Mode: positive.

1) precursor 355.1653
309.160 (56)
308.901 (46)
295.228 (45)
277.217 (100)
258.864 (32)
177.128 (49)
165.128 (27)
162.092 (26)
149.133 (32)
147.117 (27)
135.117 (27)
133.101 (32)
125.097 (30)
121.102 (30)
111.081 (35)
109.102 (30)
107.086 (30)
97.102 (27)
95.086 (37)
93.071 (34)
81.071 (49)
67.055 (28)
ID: Ion formula probably C20H23N2O4+. Confidence 0.53. RT = 12.5 min.
Annotated peaks: 67.055: C5H7+ | 81.071: C6H9+ | 93.071: C7H9+ | 95.086: C7H11+ | 97.102: C7H13+ | 107.086: C8H11+ | 109.102: C8H13+ | 111.081: C7H11O+ | 121.102: C9H13+ | 125.097: C8H13O+ | 133.101: C10H13+ | 135.117: C10H15+ | 147.117: C11H15+ | 149.133: C11H17+ | 162.092: C10H12NO+ (loss of C10H11NO3) | 165.128: C11H17O+ (loss of C9H6N2O3) | 177.128: C12H17O+ (loss of C8H6N2O3) | 309.160: C19H21N2O2+ (loss of CH2O2)

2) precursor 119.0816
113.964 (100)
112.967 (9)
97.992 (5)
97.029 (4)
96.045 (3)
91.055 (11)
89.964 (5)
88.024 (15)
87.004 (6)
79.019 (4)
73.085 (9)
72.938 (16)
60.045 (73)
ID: Ion formula probably C4H11N2O2+. The call may need more than this one scan. Some main peaks are unassigned, so the spectrum may be mixed. RT = 12.5 min

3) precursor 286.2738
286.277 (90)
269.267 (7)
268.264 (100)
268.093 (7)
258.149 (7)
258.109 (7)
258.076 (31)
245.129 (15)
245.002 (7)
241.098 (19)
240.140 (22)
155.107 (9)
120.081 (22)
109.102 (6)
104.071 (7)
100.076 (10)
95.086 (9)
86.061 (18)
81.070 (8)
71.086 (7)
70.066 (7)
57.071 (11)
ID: Losses from the precursor: H2O to 268.264. Low-mass fragments fit 104.071 C4H10NO2+, 100.076 C5H10NO+, 81.070 C6H9+, 71.086 C5H11+, 70.066 C4H8N+, 57.071 C4H9+. RT = 12.4 min

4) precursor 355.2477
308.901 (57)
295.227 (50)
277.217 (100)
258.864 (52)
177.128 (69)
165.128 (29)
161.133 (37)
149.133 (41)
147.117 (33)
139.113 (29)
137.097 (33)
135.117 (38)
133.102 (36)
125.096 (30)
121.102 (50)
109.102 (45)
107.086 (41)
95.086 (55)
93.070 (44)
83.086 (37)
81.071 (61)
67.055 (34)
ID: C20H35O5+; most likely C20H34O5 as [M+H]+. No structure assigned. Confidence 0.76. RT = 12.4 min.
Annotated peaks: 67.055: C5H7+ | 81.071: C6H9+ | 83.086: C6H11+ | 93.070: C7H9+ | 95.086: C7H11+ | 107.086: C8H11+ | 109.102: C8H13+ | 121.102: C9H13+ | 125.096: C8H13O+ | 133.102: C10H13+ | 135.117: C10H15+ | 137.097: C9H13O+ | 139.113: C9H15O+ | 147.117: C11H15+ | 149.133: C11H17+ | 161.133: C12H17+ (loss of C8H18O5) | 165.128: C11H17O+ (loss of C9H18O4) | 177.128: C12H17O+ (loss of C8H18O4) | 277.217: C18H29O2+ (loss of C2H6O3) | 295.227: C18H31O3+ (loss of C2H4O2)

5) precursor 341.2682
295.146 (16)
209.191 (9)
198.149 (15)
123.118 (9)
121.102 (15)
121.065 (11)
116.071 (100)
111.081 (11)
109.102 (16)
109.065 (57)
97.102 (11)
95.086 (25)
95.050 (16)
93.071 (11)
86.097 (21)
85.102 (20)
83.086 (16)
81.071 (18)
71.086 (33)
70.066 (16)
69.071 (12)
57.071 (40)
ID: Low-mass fragments fit 123.118 C9H15+, 121.102 C9H13+, 121.065 C8H9O+, 116.071 C5H10NO2+, 111.081 C7H11O+, 109.102 C8H13+, 109.065 C7H9O+, 97.102 C7H13+, 95.086 C7H11+, 95.050 C6H7O+, 93.071 C7H9+, 86.097 C5H12N+, 85.102 C6H13+, 83.086 C6H11+, 81.071 C6H9+, 70.066 C4H8N+, 69.071 C5H9+. Possible markers: 86.097 (leucine or isoleucine immonium), 70.066 (proline immonium). RT = 12.4 min

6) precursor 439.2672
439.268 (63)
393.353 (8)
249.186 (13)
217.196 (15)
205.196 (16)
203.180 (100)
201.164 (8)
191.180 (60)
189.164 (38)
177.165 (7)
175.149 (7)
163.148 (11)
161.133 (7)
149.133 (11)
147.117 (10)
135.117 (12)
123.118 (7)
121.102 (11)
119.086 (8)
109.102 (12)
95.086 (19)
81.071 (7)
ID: Low-mass fragments fit 163.148 C12H19+, 161.133 C12H17+, 149.133 C11H17+, 147.117 C11H15+, 135.117 C10H15+, 123.118 C9H15+, 121.102 C9H13+, 119.086 C9H11+, 109.102 C8H13+, 95.086 C7H11+, 81.071 C6H9+. RT = 12.5 min

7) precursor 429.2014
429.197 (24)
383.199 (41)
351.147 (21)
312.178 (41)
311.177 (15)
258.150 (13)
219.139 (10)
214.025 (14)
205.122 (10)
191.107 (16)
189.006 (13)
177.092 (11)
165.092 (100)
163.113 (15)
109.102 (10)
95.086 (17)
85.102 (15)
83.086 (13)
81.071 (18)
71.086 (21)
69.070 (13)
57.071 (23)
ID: Ion formula probably C23H29N2O6+. Confidence 0.53. RT = 12.5 min.
Annotated peaks: 57.071: C4H9+ | 69.070: C5H9+ | 71.086: C5H11+ | 81.071: C6H9+ | 83.086: C6H11+ | 85.102: C6H13+ | 95.086: C7H11+ | 109.102: C8H13+ | 163.113: C11H15O+ | 165.092: C10H13O2+ | 177.092: C11H13O2+ | 191.107: C12H15O2+ | 219.139: C14H19O2+ | 258.150: C16H20NO2+ (loss of C7H9NO4) | 311.177: C19H23N2O2+ (loss of C4H6O4) | 351.147: C21H21NO4+• | 383.199: C22H27N2O4+ (loss of CH2O2)

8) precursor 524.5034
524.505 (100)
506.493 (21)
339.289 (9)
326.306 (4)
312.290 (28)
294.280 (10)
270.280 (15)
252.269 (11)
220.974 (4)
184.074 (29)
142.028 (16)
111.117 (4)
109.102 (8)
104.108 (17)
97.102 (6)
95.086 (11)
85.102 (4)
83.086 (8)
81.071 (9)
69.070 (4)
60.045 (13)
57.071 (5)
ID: Low-mass fragments fit 111.117 C8H15+, 109.102 C8H13+, 104.108 C5H14NO+, 97.102 C7H13+, 95.086 C7H11+, 85.102 C6H13+, 81.071 C6H9+, 69.070 C5H9+, 57.071 C4H9+. Possible markers: 104.108 (choline). RT = 12.4 min

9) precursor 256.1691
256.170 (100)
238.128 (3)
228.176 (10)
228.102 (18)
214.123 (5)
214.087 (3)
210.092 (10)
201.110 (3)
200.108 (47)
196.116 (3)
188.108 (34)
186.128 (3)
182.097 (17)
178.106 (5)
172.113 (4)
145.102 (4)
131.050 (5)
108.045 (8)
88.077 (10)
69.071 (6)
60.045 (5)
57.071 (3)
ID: Ion formula probably C17H22NO+. Confidence 0.75. RT = 12.5 min.
Annotated peaks: 57.071: C4H9+ (loss of C13H13NO) | 60.045: C2H6NO+ (loss of C15H16) | 69.071: C5H9+ (loss of C12H13NO) | 88.077: C4H10NO+ (loss of C13H12) | 108.045: C6H6NO+ (loss of C11H16) | 131.050: C9H7O+ (loss of C8H15N) | 145.102: C11H13+ (loss of C6H9NO) | 172.113: C12H14N+ (loss of C5H8O) | 182.097: C13H12N+ (loss of C4H10O) | 186.128: C13H16N+ (loss of C4H6O) | 188.108: C12H14NO+ (loss of C5H8) | 200.108: C13H14NO+ (loss of C4H8) | 214.123: C14H16NO+ (loss of C3H6) | 228.176: C16H22N+ (loss of CO) | 256.170: C17H22NO+ precursor

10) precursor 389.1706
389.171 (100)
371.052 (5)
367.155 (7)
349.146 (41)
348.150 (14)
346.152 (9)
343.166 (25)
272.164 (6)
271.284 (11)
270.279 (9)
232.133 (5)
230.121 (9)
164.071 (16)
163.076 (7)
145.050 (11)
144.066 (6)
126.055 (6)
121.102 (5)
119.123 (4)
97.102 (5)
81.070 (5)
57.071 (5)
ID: Losses from the precursor: CH2O2 to 343.166. Low-mass fragments fit 145.050 C6H9O4+, 144.066 C6H10NO3+, 126.055 C6H8NO2+, 121.102 C9H13+, 97.102 C7H13+, 81.070 C6H9+, 57.071 C4H9+. RT = 12.4 min

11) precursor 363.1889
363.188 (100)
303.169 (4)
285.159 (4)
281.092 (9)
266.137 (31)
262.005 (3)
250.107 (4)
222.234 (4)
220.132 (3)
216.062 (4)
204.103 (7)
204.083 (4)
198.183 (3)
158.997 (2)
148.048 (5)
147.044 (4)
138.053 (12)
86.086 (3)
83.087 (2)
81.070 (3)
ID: Losses from the precursor: C2H4O2 to 303.169. Low-mass fragments fit 81.070 C6H9+. RT = 12.4 min

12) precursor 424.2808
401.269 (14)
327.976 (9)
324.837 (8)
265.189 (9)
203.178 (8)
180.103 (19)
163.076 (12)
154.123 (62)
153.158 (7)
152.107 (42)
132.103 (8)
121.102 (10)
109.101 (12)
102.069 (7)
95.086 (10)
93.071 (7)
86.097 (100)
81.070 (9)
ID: Tentative formulas, best first: C22H38N3O5+ 0.35; C20H43NO6P+ 0.09. Low-mass fragments fit 154.123 C9H16NO+, 152.107 C9H14NO+, 132.103 C6H14NO2+, 121.102 C9H13+, 109.101 C8H13+, 95.086 C7H11+, 93.071 C7H9+, 86.097 C5H12N+, 81.070 C6H9+. Possible markers: 86.097 (leucine or isoleucine immonium). RT = 12.4 min

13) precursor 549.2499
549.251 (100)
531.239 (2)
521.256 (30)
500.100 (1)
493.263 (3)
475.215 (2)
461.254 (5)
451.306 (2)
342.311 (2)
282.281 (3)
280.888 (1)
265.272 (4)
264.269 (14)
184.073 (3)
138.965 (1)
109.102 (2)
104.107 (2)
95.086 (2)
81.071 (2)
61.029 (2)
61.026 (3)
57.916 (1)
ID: Low-mass fragments fit 109.102 C8H13+, 104.107 C5H14NO+, 95.086 C7H11+, 81.071 C6H9+. RT = 12.4 min

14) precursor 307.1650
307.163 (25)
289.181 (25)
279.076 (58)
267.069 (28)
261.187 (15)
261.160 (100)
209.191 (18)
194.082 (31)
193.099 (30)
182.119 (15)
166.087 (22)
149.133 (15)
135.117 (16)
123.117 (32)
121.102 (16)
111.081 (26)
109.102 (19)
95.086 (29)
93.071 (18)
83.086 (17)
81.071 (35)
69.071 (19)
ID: The ion is C16H23N2O4+. Confidence 0.99. RT = 12.5 min.
Annotated peaks: 69.071: C5H9+ | 81.071: C6H9+ | 83.086: C6H11+ | 93.071: C7H9+ | 95.086: C7H11+ | 109.102: C8H13+ (loss of C8H10N2O4) | 111.081: C7H11O+ (loss of C9H12N2O3) | 121.102: C9H13+ (loss of C7H10N2O4) | 123.117: C9H15+ (loss of C7H8N2O4) | 135.117: C10H15+ (loss of C6H8N2O4) | 149.133: C11H17+ (loss of C5H6N2O4) | 166.087: C9H12NO2+ (loss of C7H11NO2) | 182.119: C10H16NO2+ (loss of C6H7NO2) | 194.082: C10H12NO3+ (loss of C6H11NO)

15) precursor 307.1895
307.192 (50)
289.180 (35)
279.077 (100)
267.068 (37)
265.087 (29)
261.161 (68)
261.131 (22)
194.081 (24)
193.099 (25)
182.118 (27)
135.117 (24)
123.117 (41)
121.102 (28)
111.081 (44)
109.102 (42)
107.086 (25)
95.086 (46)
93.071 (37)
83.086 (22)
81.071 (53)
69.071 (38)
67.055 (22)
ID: Losses from the precursor: H2O to 289.180. Low-mass fragments fit 135.117 C10H15+, 123.117 C9H15+, 121.102 C9H13+, 111.081 C7H11O+, 109.102 C8H13+, 107.086 C8H11+, 95.086 C7H11+, 93.071 C7H9+, 83.086 C6H11+, 81.071 C6H9+, 69.071 C5H9+, 67.055 C5H7+. RT = 12.5 min

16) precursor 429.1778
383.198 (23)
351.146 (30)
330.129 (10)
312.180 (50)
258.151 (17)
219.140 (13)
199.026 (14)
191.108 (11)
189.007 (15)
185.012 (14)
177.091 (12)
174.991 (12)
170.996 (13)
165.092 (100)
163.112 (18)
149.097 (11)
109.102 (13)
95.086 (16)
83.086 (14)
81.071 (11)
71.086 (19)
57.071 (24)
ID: Low-mass fragments fit 165.092 C10H13O2+, 163.112 C11H15O+, 149.097 C10H13O+, 109.102 C8H13+, 95.086 C7H11+, 83.086 C6H11+, 81.071 C6H9+. RT = 12.4 min

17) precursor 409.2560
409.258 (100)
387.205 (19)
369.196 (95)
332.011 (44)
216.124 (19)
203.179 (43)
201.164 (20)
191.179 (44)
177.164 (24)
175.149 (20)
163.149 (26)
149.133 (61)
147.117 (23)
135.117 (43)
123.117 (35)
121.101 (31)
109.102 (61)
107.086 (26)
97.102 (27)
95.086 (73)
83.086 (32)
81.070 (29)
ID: Ion formula probably C21H38NaO6+. Another ion of the same compound would help confirm this. Confidence 0.56. RT = 12.4 min.
Annotated peaks: 81.070: C6H9+ | 83.086: C6H11+ | 95.086: C7H11+ | 97.102: C7H13+ | 107.086: C8H11+ | 109.102: C8H13+ | 121.101: C9H13+ | 123.117: C9H15+ | 135.117: C10H15+ | 147.117: C11H15+ | 149.133: C11H17+ | 163.149: C12H19+ | 175.149: C13H19+ | 177.164: C13H21+ | 191.179: C14H23+ | 201.164: C15H21+ | 203.179: C15H23+ | 409.258: C21H38NaO6+ precursor

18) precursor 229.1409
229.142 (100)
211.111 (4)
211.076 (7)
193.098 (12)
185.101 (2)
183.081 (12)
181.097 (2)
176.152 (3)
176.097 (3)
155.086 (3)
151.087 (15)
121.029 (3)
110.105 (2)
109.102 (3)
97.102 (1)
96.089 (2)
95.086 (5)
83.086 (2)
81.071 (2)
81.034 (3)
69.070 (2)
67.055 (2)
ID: No confident match or formula. RT = 12.4 min

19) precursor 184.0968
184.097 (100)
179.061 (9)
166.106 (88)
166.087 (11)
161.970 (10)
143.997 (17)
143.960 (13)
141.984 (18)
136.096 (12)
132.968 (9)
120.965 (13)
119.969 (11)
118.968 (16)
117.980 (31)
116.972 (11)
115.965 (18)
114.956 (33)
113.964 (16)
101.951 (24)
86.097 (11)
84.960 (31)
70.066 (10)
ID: Ion formula probably C9H14NO3+. Some main peaks are unassigned, so the spectrum may be mixed. RT = 12.4 min

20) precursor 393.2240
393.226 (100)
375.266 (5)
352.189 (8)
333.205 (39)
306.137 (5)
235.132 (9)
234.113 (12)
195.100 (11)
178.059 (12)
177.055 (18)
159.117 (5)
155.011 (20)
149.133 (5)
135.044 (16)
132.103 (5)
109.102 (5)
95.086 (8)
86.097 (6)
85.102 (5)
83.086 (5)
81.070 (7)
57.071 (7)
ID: Losses from the precursor: C2H4O2 to 333.205. Low-mass fragments fit 159.117 C12H15+, 149.133 C11H17+, 132.103 C6H14NO2+, 109.102 C8H13+, 95.086 C7H11+, 86.097 C5H12N+, 85.102 C6H13+, 83.086 C6H11+, 81.070 C6H9+. Possible markers: 86.097 (leucine or isoleucine immonium). RT = 12.4 min

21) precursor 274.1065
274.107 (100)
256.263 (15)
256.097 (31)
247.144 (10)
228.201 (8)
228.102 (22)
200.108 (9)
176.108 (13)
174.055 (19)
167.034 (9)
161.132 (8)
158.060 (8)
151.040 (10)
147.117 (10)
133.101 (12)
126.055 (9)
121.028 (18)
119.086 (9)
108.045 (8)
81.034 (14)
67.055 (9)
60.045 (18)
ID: Ion formula probably C15H16NO4+. A better scan would help confirm this. Confidence 0.75. RT = 12.4 min.
Structure candidates for C15H15NO4 [M+H]+, most likely first: O=C(O)c1cccc(N2C(=O)C3CCCCC3C2=O)c1, p=11% | other, p=89%
Annotated peaks: 60.045: C2H6NO+ | 67.055: C5H7+ | 81.034: C5H5O+ (loss of C10H11NO3) | 108.045: C6H6NO+ (loss of C9H10O3) | 119.086: C9H11+ (loss of C6H5NO4) | 121.028: C7H5O2+ (loss of C8H11NO2) | 126.055: C6H8NO2+ (loss of C9H8O2) | 133.101: C10H13+ (loss of C5H3NO4) | 151.040: C8H7O3+ (loss of C7H9NO) | 158.060: C10H8NO+ (loss of C5H8O3) | 167.034: C8H7O4+ (loss of C7H9N) | 176.108: C11H14NO+ (loss of C4H2O3) | 200.108: C13H14NO+ (loss of C2H2O3) | 256.097: C15H14NO3+ (loss of H2O) | 274.107: C15H16NO4+ precursor

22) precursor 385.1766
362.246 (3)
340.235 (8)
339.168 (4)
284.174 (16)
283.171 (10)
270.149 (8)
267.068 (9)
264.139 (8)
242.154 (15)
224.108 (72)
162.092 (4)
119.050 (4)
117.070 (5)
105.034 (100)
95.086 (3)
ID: Tentative formulas, best first: C21H25N2O5+ 0.41. RT = 12.4 min

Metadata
Source given for the study: cereal vinegar sediment (food)
Acquired on: Q Exactive HF-X
Study design: Untargeted LC-MS/MS profiling of the metabolite composition of cereal vinegar sediment, a precipitate from traditional grain vinegar. Runs are replicate extracts of the same sediment in positive mode; the hepatoprotective mouse study is not part of these runs.
Extract: 80% methanol
Material: cereal vinegar sediment
Method: positive mode, HSS T3, Q Exactive HF-X
Study: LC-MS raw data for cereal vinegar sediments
